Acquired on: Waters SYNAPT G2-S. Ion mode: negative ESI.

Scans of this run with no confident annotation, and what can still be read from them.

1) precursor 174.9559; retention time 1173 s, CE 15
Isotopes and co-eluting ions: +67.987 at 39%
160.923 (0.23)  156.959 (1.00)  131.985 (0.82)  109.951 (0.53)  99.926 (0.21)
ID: Best ion formula, uncertain: CH5O6P2-. Some main peaks are unassigned, so the spectrum may be mixed.

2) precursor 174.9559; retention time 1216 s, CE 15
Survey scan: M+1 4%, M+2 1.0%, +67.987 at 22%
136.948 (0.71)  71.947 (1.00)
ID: Best ion formula, uncertain: CH5O6P2-. This scan alone may not settle the call. Some main peaks are unassigned, so the spectrum may be mixed.

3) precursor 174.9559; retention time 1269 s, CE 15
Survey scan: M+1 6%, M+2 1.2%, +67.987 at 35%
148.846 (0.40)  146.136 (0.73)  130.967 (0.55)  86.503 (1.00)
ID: Best ion formula, uncertain: CH5O6P2-. Some main peaks are unassigned, so the spectrum may be mixed.

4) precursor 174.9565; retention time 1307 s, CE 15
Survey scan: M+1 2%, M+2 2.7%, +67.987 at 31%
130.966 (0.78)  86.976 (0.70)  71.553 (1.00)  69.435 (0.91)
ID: Best ion formula, uncertain: CH5O6P2-. This scan alone may not settle the call. Some main peaks are unassigned, so the spectrum may be mixed.

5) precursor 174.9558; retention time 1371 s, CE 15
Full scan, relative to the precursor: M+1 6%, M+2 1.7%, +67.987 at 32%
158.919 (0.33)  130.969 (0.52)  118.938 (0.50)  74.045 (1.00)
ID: Best ion formula, uncertain: CH5O6P2-. Some main peaks are unassigned, so the spectrum may be mixed.

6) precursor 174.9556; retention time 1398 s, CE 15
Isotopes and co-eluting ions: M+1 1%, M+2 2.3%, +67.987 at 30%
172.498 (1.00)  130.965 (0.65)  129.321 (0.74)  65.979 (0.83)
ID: Best ion formula, uncertain: CH5O6P2-. This scan alone may not settle the call. Some main peaks are unassigned, so the spectrum may be mixed.

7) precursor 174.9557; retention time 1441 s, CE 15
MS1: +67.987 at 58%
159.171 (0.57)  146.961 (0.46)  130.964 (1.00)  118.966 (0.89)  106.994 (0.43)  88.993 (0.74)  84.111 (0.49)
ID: Best ion formula, uncertain: CH5O6P2-. Some main peaks are unassigned, so the spectrum may be mixed.

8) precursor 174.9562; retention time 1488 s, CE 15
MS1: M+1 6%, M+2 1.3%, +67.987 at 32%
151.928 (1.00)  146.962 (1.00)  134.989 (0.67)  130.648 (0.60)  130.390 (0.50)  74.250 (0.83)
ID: Best ion formula, uncertain: CH5O6P2-. Some main peaks are unassigned, so the spectrum may be mixed.
